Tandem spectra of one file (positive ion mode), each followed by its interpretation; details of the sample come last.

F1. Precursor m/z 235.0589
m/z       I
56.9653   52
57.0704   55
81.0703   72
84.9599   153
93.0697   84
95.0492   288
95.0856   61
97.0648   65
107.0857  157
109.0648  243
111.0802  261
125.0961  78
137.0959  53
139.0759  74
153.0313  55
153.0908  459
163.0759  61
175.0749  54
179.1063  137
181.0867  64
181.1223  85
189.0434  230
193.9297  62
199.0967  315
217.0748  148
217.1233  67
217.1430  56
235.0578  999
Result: Ion formula probably C10H12NaO5+. Retention time: 60 s.

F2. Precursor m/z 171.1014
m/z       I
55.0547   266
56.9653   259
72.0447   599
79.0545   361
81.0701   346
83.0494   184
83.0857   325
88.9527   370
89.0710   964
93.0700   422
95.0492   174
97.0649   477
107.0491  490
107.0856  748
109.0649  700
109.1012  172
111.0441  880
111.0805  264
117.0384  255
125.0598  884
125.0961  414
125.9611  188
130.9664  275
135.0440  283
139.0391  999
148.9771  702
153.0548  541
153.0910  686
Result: C9H15O3+; most likely C9H14O3 as [M+H]+. No structure assigned. Retention time: 63 s.
Annotated peaks: m/z 55.0547 C4H7+; m/z 79.0545 C6H7+ (C3H8O3 lost); m/z 81.0701 C6H9+ (C3H6O3 lost); m/z 83.0494 C5H7O+ (C4H8O2 lost); m/z 83.0857 C6H11+ (C3H4O3 lost); m/z 93.0700 C7H9+ (C2H6O3 lost); m/z 95.0492 C6H7O+ (C3H8O2 lost); m/z 97.0649 C6H9O+ (C3H6O2 lost); m/z 107.0491 C7H7O+ (C2H8O2 lost); m/z 107.0856 C8H11+ (CH2O2 + H2O lost); m/z 109.0649 C7H9O+ (C2H6O2 lost); m/z 109.1012 C8H13+ (CH2O3 lost); m/z 111.0441 C6H7O2+ (C3H8O lost); m/z 111.0805 C7H11O+ (C2H4O2 lost); m/z 125.0598 C7H9O2+ (C2H6O lost); m/z 153.0910 C9H13O2+ (H2O lost)
Possible structures for C9H14O3 [M+H]+ (probability): 4-hydroxybut-2-enyl 2-methylbut-2-enoate, CC=C(C)C(=O)OCC=CCO 13%; something else 87%

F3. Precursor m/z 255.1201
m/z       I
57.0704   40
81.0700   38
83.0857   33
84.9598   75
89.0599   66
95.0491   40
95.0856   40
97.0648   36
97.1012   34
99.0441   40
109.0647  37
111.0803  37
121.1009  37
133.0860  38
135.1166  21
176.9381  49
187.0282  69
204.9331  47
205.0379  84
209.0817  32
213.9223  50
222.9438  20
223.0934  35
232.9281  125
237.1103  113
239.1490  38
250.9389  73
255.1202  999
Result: C11H20NaO5+; most likely C11H20O5 as [M+Na]+. No structure assigned. A better scan would help confirm this. Retention time: 65 s.
Annotated peaks: m/z 57.0704 C4H9+; m/z 81.0700 C6H9+; m/z 83.0857 C6H11+; m/z 89.0599 C4H9O2+; m/z 95.0491 C6H7O+; m/z 95.0856 C7H11+; m/z 97.0648 C6H9O+; m/z 97.1012 C7H13+; m/z 99.0441 C5H7O2+; m/z 109.0647 C7H9O+; m/z 111.0803 C7H11O+; m/z 135.1166 C10H15+; m/z 223.0934 C10H16NaO4+ (CH4O lost); m/z 237.1103 C11H18NaO4+ (H2O lost); m/z 255.1202 C11H20NaO5+ precursor

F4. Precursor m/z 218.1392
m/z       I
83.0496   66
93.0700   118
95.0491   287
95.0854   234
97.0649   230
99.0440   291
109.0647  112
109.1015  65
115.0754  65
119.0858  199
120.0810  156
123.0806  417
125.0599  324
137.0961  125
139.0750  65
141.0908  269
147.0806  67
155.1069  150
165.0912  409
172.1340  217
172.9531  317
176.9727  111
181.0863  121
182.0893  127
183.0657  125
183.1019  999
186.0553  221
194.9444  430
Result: Composition C10H20NO4+; not identified further. A better scan would help confirm this. Retention time: 66 s.
Annotated peaks: m/z 83.0496 C5H7O+; m/z 93.0700 C7H9+; m/z 95.0491 C6H7O+; m/z 95.0854 C7H11+; m/z 97.0649 C6H9O+; m/z 99.0440 C5H7O2+; m/z 109.0647 C7H9O+; m/z 109.1015 C8H13+; m/z 115.0754 C6H11O2+; m/z 119.0858 C9H11+ (CH9NO4 lost); m/z 125.0599 C7H9O2+ (C3H11NO2 lost); m/z 137.0961 C9H13O+ (CH7NO3 lost); m/z 139.0750 C8H11O2+ (C2H9NO2 lost); m/z 141.0908 C8H13O2+ (C2H7NO2 lost); m/z 147.0806 C10H11O+ (H9NO3 lost); m/z 155.1069 C9H15O2+ (CH5NO2 lost); m/z 165.0912 C10H13O2+ (2 H2O + NH3 lost); m/z 172.1340 C9H18NO2+ (CH2O2 lost); m/z 183.1019 C10H15O3+ (H2O + NH3 lost)

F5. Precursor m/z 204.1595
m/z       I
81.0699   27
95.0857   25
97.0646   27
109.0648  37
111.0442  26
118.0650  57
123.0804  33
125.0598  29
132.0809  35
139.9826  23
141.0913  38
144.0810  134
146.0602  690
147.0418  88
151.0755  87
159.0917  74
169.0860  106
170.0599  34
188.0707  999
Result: Ion formula probably C10H22NO3+. A better scan would help confirm this. Much of the strong signal is not assigned to this ion. Retention time: 67 s.

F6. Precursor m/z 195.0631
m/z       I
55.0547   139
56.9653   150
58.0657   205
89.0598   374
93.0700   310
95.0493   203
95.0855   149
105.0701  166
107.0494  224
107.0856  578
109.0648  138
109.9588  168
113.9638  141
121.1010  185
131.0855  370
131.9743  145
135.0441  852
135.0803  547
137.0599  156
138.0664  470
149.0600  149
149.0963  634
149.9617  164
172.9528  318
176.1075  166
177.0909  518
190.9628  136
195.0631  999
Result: Ion formula probably C8H12NaO4+. A better scan would help confirm this. Retention time: 69 s.

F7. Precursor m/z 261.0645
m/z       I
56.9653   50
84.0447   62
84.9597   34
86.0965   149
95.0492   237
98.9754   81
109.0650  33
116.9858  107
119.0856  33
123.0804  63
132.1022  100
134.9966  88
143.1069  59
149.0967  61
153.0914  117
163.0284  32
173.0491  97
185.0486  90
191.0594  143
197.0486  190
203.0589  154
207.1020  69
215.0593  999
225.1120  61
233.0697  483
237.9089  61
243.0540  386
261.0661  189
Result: Reads as metal adduct ion. Retention time: 72 s.

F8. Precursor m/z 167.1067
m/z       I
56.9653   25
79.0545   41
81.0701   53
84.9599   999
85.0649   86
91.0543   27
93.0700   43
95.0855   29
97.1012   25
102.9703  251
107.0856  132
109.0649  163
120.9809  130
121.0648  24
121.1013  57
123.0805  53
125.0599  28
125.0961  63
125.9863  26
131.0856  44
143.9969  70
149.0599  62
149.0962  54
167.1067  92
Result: C10H15O2+; most likely C10H14O2 as [M+H]+. No structure assigned. Much of the strong signal is not assigned to this ion. Retention time: 72 s.

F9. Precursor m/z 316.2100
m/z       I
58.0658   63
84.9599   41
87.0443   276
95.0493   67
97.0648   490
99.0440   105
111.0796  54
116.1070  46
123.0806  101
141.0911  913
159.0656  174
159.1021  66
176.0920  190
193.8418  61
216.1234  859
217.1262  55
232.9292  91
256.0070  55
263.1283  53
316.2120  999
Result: C16H30NO5+; most likely C16H29NO5 as [M+H]+. No structure assigned. Retention time: 72 s.
Annotated peaks: m/z 58.0658 C3H8N+; m/z 87.0443 C4H7O2+; m/z 95.0493 C6H7O+; m/z 97.0648 C6H9O+; m/z 99.0440 C5H7O2+; m/z 111.0796 C7H11O+; m/z 116.1070 C6H14NO+; m/z 141.0911 C8H13O2+; m/z 159.0656 C7H11O4+; m/z 159.1021 C8H15O3+; m/z 176.0920 C7H14NO4+; m/z 216.1234 C10H18NO4+; m/z 316.2120 C16H30NO5+ precursor
Possible structures for C16H29NO5 [M+H]+ (probability): COC(=O)CCC(=O)OCCN1C(C)(C)CC(O)CC1(C)C 20%; C=C(CC(=O)OC)OOCCN1C(C)(C)CC(O)CC1(C)C 11%; something else 69%

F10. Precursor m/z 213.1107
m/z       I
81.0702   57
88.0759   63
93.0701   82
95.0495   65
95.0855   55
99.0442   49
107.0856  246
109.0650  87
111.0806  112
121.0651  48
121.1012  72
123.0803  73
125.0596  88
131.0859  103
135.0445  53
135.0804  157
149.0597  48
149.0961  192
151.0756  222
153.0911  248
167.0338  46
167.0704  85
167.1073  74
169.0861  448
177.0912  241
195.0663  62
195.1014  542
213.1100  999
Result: Mass differences fit H2O to 195.1014. Low-mass fragments fit 121.0651 C8H9O+, 111.0806 C7H11O+, 109.0650 C7H9O+, 107.0856 C8H11+, 99.0442 C5H7O2+, 95.0855 C7H11+, 95.0495 C6H7O+, 93.0701 C7H9+, 88.0759 C4H10NO+, 81.0702 C6H9+. No formula scored well. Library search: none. Retention time: 76 s.

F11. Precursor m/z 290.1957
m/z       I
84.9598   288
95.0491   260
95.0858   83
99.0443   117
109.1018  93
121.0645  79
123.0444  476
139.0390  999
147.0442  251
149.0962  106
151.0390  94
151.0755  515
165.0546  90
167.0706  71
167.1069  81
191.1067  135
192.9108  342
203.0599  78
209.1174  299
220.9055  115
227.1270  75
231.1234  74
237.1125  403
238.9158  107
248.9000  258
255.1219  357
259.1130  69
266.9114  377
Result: Low-mass fragments fit 109.1018 C8H13+, 99.0443 C5H7O2+, 95.0858 C7H11+. No formula scored well. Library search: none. Retention time: 76 s.

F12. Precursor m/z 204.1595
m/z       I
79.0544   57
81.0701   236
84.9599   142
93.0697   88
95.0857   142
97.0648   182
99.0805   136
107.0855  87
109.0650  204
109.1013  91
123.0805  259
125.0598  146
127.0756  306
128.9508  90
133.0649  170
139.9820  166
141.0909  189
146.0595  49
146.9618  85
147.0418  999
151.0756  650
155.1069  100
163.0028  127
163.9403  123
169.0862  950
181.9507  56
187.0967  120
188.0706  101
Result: C10H22NO3+; most likely C10H18O3 as [M+NH4]+. No structure assigned. Much of the strong signal is not assigned to this ion. Retention time: 77 s.

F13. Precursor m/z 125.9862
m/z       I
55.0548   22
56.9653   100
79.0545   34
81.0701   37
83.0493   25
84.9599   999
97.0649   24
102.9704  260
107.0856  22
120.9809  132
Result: Reads as calcium adduct ion (CaC3H4NO2+). Retention time: 79 s.

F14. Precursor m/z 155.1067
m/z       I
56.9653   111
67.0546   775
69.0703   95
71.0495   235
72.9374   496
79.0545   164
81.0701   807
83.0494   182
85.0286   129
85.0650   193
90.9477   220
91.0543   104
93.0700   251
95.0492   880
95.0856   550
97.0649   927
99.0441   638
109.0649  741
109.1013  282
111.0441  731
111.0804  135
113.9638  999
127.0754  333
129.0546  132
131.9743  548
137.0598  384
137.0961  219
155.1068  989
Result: C9H15O2+; most likely C9H14O2 as [M+H]+. No structure assigned. Retention time: 79 s.
Annotated peaks: m/z 67.0546 C5H7+ (C4H8O2 lost); m/z 69.0703 C5H9+ (C4H6O2 lost); m/z 71.0495 C4H7O+ (C5H8O lost); m/z 79.0545 C6H7+ (C3H8O2 lost); m/z 81.0701 C6H9+ (C3H6O2 lost); m/z 83.0494 C5H7O+ (C4H8O lost); m/z 85.0286 C4H5O2+ (C5H10 lost); m/z 85.0650 C5H9O+ (C4H6O lost); m/z 91.0543 C7H7+ (C2H8O2 lost); m/z 93.0700 C7H9+ (C2H6O2 lost); m/z 95.0492 C6H7O+ (C3H8O lost); m/z 95.0856 C7H11+ (C2H4O2 lost); m/z 97.0649 C6H9O+ (C3H6O lost); m/z 99.0441 C5H7O2+ (C4H8 lost); m/z 109.0649 C7H9O+ (C2H6O lost); m/z 109.1013 C8H13+ (CH2O2 lost); m/z 111.0441 C6H7O2+ (C3H8 lost); m/z 111.0804 C7H11O+ (C2H4O lost); m/z 127.0754 C7H11O2+ (C2H4 lost); m/z 137.0961 C9H13O+ (H2O lost); m/z 155.1068 C9H15O2+ precursor

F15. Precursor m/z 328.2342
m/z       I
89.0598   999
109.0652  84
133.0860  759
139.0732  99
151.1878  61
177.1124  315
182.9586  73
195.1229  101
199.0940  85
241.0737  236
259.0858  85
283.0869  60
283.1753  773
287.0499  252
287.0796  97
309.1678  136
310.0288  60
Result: Tentatively CCOCCOCCOCCOCCOCCOCCO (C14H30O7, [M+NH4]+). Class: Organooxygen compounds. Retention time: 83 s.
Annotated peaks: m/z 89.0598 C4H9O2+; m/z 109.0652 C7H9O+; m/z 177.1124 C8H17O4+; m/z 195.1229 C8H19O5+; m/z 283.1753 C12H27O7+ (C2H7N lost)
Possible structures for C14H30O7 [M+NH4]+ (probability): CCOCCOCCOCCOCCOCCOCCO 59%; something else 41%

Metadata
Source: Homo sapiens
Mass spectrometer: Q Exactive
Method: C18 positive ESI, Q Exactive
Material: nasal cavity
Extract: ethanol-water (9:1)
Clinical group: healthy
Study: Amerindians UrbanizationGradient
Accession: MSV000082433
